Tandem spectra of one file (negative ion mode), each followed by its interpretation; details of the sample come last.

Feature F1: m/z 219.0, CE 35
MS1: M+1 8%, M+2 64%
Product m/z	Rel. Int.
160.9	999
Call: Ion formula probably C8H5Cl2O3-. A better scan would help confirm this. Observed at 28.5 min.

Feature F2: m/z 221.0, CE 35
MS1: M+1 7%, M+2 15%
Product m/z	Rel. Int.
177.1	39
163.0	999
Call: Ion formula C8H5Cl2O3-; adduct and structure open. What was isolated is the M+2 isotope of that ion. Observed at 28.5 min.

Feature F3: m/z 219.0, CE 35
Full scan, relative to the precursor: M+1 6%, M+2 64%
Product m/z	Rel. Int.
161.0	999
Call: Ion formula probably C8H5Cl2O3-. Observed at 28.5 min.

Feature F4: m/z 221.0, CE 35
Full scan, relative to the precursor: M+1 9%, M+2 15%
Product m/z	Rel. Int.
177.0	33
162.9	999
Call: Tentatively 2,4-Dichlorophenoxyacetic acid, O=C(O)COc1ccc(Cl)cc1Cl (C8H6Cl2O3, [M-H]-). Class: Benzene and substituted derivatives. What was isolated is the M+2 isotope of that ion. Observed at 28.5 min.

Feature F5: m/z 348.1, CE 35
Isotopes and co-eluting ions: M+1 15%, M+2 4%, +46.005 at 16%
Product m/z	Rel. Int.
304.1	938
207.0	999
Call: [M-H]- of C16H19N3O4S; a weak lead is Ampicillin, CC1(C)SC2C(NC(=O)C(N)c3ccccc3)C(=O)N2C1C(=O)O or something close to it. A better scan would help confirm this. Observed at 28.5 min.
Ranked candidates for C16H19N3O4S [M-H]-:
  0.56 Ampicillin, CC1(C)SC2C(NC(=O)C(N)c3ccccc3)C(=O)N2C1C(=O)O
  0.06 CC1(C)SC2CN(NC(=O)Cc3ccccc3)C(=O)N2C1C(=O)O
  0.06 Penicillin T, CC1(C)SC2C(NC(=O)Cc3ccc(N)cc3)C(=O)N2C1C(=O)O
  0.04 cephradine, CC1=C(C(=O)O)N2C(=O)C(NC(=O)C(N)C3=CCC=CC3)C2SC1
  0.28 not listed

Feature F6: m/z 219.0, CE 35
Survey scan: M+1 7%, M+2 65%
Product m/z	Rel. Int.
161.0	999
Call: [M-H]- of C8H6Cl2O3; a weak lead is 2,4-Dichlorophenoxyacetic acid, O=C(O)COc1ccc(Cl)cc1Cl or something close to it. Observed at 28.5 min.
Ranked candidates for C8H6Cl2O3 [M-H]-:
  0.28 2,4-Dichlorophenoxyacetic acid, O=C(O)COc1ccc(Cl)cc1Cl
  0.72 not listed

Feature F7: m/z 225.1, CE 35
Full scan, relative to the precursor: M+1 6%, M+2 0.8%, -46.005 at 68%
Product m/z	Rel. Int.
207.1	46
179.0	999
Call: Ion formula probably C7H13O8-. Observed at 28.5 min.

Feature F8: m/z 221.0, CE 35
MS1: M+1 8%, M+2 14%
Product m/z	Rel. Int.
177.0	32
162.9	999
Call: Tentatively 2,4-Dichlorophenoxyacetic acid, O=C(O)COc1ccc(Cl)cc1Cl (C8H6Cl2O3, [M-H]-). Class: Benzene and substituted derivatives. What was isolated is the M+2 isotope of that ion. Observed at 28.5 min.

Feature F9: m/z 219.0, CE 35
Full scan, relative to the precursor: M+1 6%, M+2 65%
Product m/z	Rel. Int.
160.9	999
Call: Ion formula probably C8H5Cl2O3-. A better scan would help confirm this. Observed at 28.6 min.

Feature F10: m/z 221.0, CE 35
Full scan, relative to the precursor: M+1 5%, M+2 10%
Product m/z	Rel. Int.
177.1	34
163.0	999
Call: Ion formula C8H5Cl2O3-; adduct and structure open. What was isolated is the M+2 isotope of that ion. Observed at 28.6 min.

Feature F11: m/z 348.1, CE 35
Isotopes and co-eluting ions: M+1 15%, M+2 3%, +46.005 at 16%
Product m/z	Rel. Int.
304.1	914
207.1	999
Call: Ion formula probably C16H18N3O4S-. A better scan would help confirm this. Observed at 28.6 min.

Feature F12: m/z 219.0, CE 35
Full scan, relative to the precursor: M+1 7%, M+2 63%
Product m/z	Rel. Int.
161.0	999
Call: Tentatively 2,4-Dichlorophenoxyacetic acid, O=C(O)COc1ccc(Cl)cc1Cl (C8H6Cl2O3, [M-H]-). Class: Benzene and substituted derivatives. Observed at 28.6 min.
Ranked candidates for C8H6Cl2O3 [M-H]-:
  0.56 2,4-Dichlorophenoxyacetic acid, O=C(O)COc1ccc(Cl)cc1Cl
  0.44 not listed

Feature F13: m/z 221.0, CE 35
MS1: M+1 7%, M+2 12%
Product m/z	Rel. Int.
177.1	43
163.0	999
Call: Ion formula C8H5Cl2O3-; adduct and structure open. What was isolated is the M+2 isotope of that ion. Observed at 28.6 min.

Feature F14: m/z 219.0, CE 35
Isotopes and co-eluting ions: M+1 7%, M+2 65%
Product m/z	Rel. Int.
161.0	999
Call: Tentatively 2,4-Dichlorophenoxyacetic acid, O=C(O)COc1ccc(Cl)cc1Cl (C8H6Cl2O3, [M-H]-). Class: Benzene and substituted derivatives. Observed at 28.6 min.
Ranked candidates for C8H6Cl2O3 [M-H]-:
  0.66 2,4-Dichlorophenoxyacetic acid, O=C(O)COc1ccc(Cl)cc1Cl
  0.06 3,4-dichlorophenoxyacetic acid, O=C(O)COc1ccc(Cl)c(Cl)c1
  0.28 not listed

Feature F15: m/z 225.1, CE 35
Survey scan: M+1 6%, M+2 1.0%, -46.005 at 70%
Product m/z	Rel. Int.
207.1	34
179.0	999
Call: Ion formula probably C7H13O8-. Observed at 28.6 min.

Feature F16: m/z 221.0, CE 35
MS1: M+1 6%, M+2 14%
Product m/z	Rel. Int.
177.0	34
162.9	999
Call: Ion formula probably C8H5Cl2O3-. What was isolated is the M+2 isotope of that ion. Observed at 28.6 min.

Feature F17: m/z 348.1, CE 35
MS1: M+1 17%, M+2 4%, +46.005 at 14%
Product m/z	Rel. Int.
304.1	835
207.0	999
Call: [M-H]- of C16H19N3O4S; probably Ampicillin, CC1(C)SC2C(NC(=O)C(N)c3ccccc3)C(=O)N2C1C(=O)O or a near isomer. A better scan would help confirm this. Observed at 28.6 min.
Ranked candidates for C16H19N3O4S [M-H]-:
  0.16 Ampicillin, CC1(C)SC2C(NC(=O)C(N)c3ccccc3)C(=O)N2C1C(=O)O
  0.03 Penicillin T, CC1(C)SC2C(NC(=O)Cc3ccc(N)cc3)C(=O)N2C1C(=O)O
  0.81 not listed

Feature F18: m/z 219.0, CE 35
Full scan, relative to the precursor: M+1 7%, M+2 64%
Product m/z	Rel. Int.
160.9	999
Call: Ion formula C8H5Cl2O3-; adduct and structure open. A better scan would help confirm this. Observed at 28.6 min.

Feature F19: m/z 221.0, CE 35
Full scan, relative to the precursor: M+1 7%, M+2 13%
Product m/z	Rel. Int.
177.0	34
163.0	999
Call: Ion formula C8H5Cl2O3-; adduct and structure open. What was isolated is the M+2 isotope of that ion. Observed at 28.7 min.

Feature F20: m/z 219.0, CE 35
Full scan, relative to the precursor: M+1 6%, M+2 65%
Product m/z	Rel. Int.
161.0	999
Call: Tentatively 2,4-Dichlorophenoxyacetic acid, O=C(O)COc1ccc(Cl)cc1Cl (C8H6Cl2O3, [M-H]-). Observed at 28.7 min.

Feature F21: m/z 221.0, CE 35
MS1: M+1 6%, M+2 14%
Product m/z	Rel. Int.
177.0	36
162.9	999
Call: Ion formula probably C8H5Cl2O3-. What was isolated is the M+2 isotope of that ion. Observed at 28.7 min.

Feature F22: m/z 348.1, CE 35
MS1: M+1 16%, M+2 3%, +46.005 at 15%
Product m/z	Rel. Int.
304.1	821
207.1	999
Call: Ion formula probably C16H18N3O4S-. A better scan would help confirm this. Observed at 28.7 min.

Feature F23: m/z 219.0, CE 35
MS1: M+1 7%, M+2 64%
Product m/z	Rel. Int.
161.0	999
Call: [M-H]- of C8H6Cl2O3; a weak lead is 2,4-Dichlorophenoxyacetic acid, O=C(O)COc1ccc(Cl)cc1Cl or something close to it. Class: Benzene and substituted derivatives. Observed at 28.7 min.
Ranked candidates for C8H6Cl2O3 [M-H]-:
  0.31 2,4-Dichlorophenoxyacetic acid, O=C(O)COc1ccc(Cl)cc1Cl
  0.69 not listed

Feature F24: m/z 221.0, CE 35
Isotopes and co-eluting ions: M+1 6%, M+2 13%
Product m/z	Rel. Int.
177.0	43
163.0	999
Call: Ion formula probably C8H5Cl2O3-. What was isolated is the M+2 isotope of that ion. Observed at 28.7 min.

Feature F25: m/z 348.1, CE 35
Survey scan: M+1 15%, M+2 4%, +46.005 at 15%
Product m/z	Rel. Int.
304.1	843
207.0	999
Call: [M-H]- of C16H19N3O4S; a weak lead is Ampicillin, CC1(C)SC2C(NC(=O)C(N)c3ccccc3)C(=O)N2C1C(=O)O or something close to it. A better scan would help confirm this. Observed at 28.7 min.
Ranked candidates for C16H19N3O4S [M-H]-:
  0.56 Ampicillin, CC1(C)SC2C(NC(=O)C(N)c3ccccc3)C(=O)N2C1C(=O)O
  0.06 CC1(C)SC2CN(NC(=O)Cc3ccccc3)C(=O)N2C1C(=O)O
  0.06 Penicillin T, CC1(C)SC2C(NC(=O)Cc3ccc(N)cc3)C(=O)N2C1C(=O)O
  0.04 cephradine, CC1=C(C(=O)O)N2C(=O)C(NC(=O)C(N)C3=CCC=CC3)C2SC1
  0.28 not listed

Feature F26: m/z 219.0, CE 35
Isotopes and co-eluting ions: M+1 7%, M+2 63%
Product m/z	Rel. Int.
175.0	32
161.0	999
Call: Ion formula probably C8H5Cl2O3-. Observed at 28.7 min.

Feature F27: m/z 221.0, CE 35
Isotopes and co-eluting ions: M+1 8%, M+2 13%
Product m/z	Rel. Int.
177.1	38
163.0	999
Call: Ion formula C8H5Cl2O3-; adduct and structure open. What was isolated is the M+2 isotope of that ion. Observed at 28.7 min.

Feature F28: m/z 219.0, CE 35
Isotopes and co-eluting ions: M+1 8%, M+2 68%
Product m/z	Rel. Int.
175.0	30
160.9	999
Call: Ion formula probably C8H5Cl2O3-. A better scan would help confirm this. Observed at 28.8 min.

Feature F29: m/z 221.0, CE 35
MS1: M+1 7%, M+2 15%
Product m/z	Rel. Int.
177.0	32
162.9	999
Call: Ion formula probably C8H5Cl2O3-. What was isolated is the M+2 isotope of that ion. Observed at 28.8 min.

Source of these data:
Listed for the study as a whole: Jatropha curcas, blank sample
Mass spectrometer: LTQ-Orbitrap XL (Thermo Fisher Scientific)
Run details: dev stage: stage 4; organism: Jatropha curcas; tissue: fruit
Dataset: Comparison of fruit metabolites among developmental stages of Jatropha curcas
